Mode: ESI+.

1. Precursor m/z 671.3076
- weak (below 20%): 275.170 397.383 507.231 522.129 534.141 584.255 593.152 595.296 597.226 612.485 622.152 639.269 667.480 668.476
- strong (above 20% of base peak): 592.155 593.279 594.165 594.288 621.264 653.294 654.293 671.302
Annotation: Composition C37H43N4O8+; not identified further. Retention time: 8.3 min.

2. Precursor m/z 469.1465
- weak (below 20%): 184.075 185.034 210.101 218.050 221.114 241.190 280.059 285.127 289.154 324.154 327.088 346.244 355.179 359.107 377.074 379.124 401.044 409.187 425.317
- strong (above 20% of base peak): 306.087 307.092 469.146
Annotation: Composition C23H26NaO9+; not identified further. Another ion of the same compound would help confirm this. Retention time: 4.3 min.

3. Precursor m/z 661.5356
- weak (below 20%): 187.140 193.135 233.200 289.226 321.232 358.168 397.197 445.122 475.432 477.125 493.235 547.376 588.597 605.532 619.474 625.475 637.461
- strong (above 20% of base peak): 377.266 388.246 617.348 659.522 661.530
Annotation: Tentative formulas, best first: C36H73N2O8+ (score 0.19, explains 41%). Retention time: 11.1 min.

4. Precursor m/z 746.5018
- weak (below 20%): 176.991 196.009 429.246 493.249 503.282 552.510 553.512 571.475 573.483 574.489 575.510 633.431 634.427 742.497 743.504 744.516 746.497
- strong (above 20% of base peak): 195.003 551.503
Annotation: Ion formula probably C38H75NaO10P+. Retention time: 9.9 min.

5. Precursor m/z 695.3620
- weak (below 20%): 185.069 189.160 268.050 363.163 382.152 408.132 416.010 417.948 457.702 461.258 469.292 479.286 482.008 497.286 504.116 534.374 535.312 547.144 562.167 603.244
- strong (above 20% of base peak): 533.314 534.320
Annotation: Ion formula probably C36H55O13+. Retention time: 4.0 min.

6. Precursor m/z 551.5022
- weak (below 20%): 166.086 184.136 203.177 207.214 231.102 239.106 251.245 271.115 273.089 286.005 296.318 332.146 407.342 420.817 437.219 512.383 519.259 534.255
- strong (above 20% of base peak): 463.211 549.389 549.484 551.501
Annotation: Ion formula probably C35H67O4+. Retention time: 8.9 min.

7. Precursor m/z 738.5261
- weak (below 20%): 184.074 [C5H15NO4P+] 262.225 291.119 [C9H24O8P+] 313.160 341.072 341.978 413.257 427.217 481.256 [C22H42O9P+] 493.407 504.330 [C22H51NO9P+] 524.427 562.373 [C25H57NO10P+] 607.249 650.451 655.228 700.324 736.458
- strong (above 20% of base peak): 549.489 [C35H65O4+] 550.490 551.497 552.499
Annotation: Ion formula probably C38H77NO10P+. Likely class: Glycerophospholipids. Estimated probability 0.84. Retention time: 7.1 min.

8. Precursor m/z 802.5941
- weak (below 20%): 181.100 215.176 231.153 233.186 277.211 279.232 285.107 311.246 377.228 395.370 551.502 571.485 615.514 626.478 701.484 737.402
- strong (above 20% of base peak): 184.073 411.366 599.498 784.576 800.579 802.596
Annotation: A weak lead: PC 36:2;O, C44H84NO9P, [M+H]+. Retention time: 9.8 min.

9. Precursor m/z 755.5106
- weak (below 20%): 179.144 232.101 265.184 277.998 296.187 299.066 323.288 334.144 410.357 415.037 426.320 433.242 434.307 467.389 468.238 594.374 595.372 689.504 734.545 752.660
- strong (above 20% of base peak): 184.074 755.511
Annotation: Reads as siloxane background ion. This scan alone may not settle the call. Estimated probability 0.93. Retention time: 11.1 min.

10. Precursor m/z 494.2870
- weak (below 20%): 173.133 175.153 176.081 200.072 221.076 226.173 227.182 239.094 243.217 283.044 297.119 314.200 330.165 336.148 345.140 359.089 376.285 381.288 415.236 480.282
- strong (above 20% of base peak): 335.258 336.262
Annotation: No annotation. Retention time: 5.1 min.

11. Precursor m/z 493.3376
- weak (below 20%): 191.021 197.022 226.080 231.217 233.182 240.239 257.248 [C16H33O2+] 272.097 281.110 283.093 284.191 286.136 289.966 295.090 314.286 316.660 328.137 366.110 404.997 433.258
- strong (above 20% of base peak): 239.234 313.274 [C19H37O3+]
Annotation: A weak lead: MGMG 16:0, C25H48O9, [M+H]+. Estimated probability 0.57. Retention time: 6.4 min.

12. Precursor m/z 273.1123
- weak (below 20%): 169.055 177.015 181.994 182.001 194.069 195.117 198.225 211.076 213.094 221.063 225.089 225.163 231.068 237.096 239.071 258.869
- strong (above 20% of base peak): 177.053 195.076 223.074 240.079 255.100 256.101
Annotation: Ion formula probably C16H17O4+. Some main peaks are unassigned, so the spectrum may be mixed. Retention time: 5.9 min.

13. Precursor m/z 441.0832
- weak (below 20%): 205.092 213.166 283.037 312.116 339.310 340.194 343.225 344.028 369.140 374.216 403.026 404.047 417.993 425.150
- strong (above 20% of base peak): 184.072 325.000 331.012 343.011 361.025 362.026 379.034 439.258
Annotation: Tentative formulas, best first: C23H13N4O6+ (score 0.09, explains 57%). Retention time: 5.7 min.

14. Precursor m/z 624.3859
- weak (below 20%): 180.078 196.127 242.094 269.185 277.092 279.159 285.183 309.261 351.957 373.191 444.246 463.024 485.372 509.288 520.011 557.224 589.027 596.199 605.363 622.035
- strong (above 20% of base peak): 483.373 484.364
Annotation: Ion formula probably C30H59NO10P+. Retention time: 7.1 min.

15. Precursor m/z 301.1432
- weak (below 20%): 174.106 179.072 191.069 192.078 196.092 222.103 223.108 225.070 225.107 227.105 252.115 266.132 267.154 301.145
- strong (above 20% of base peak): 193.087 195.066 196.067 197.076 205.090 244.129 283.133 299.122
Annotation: Ion formula probably C18H21O4+. Retention time: 5.0 min.

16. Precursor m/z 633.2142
- weak (below 20%): 203.072 253.146 277.067 [C12H14NaO6+] 289.141 [C15H22NaO4+] 309.110 [C17H18NaO4+] 322.184 323.189 339.105 347.146 [C17H24NaO6+] 359.044 370.109 388.872 402.113 442.094 469.210 473.151 535.975 565.179 596.181
- strong (above 20% of base peak): 471.162 [C23H28NaO9+] 472.166 633.216 [C29H38NaO14+ (precursor)]
Annotation: Ion formula probably C29H38NaO14+. Estimated probability 0.89. Retention time: 3.4 min.

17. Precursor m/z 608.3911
- weak (below 20%): 180.139 [C11H18NO+] 233.194 239.237 [C16H31O+] 263.155 279.131 287.195 313.286 343.132 352.158 427.357 [C29H47O2+] 428.367 453.238 463.013 469.382 [C28H54O3P+] 492.402 502.318 505.214 549.246 550.330 563.208
- strong (above 20% of base peak): 467.374 [C28H51O5+] 468.372
Annotation: Ion formula probably C30H59NO9P+. Likely class: Glycerophospholipids. Estimated probability 0.81. Retention time: 7.5 min.

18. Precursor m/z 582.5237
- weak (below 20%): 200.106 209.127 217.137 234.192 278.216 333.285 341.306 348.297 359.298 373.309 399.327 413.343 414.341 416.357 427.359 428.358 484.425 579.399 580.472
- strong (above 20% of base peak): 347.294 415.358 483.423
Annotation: Tentative formulas, best first: C39H68NO2+ (score 0.53, explains 42%). The first would be C39H67NO2 as [M+H]+. Assuming C39H68NO2+: peaks explained: 415.358 C28H47O2+, 399.327 C27H43O2+, 373.309 C25H41O2+, 347.294 C23H39O2+, 200.106 C13H14NO+. Retention time: 10.0 min.

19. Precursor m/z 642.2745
- weak (below 20%): 169.090 189.020 221.075 283.131 294.071 296.155 302.144 [C10H24NO9+] 325.045 357.113 375.108 [C19H19O8+] 375.213 416.103 [C13H22NO14+] 464.033 467.072 483.160 [C18H29NO14+•] 485.182 501.156 554.713 555.254 582.263 623.197
- strong (above 20% of base peak): 301.145 [C21H19NO+•]
Annotation: Ion formula probably C30H44NO14+. Another ion of the same compound would help confirm this. Estimated probability 0.86. Retention time: 3.3 min.

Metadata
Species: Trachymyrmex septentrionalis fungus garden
Instrument: maXis
Study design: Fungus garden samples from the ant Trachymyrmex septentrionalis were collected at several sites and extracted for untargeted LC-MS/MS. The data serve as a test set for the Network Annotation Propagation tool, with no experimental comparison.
Method: C18 reversed phase, ESI, maXis Q-TOF
Extract: dichloromethane/methanol
Material: fungus garden
Project: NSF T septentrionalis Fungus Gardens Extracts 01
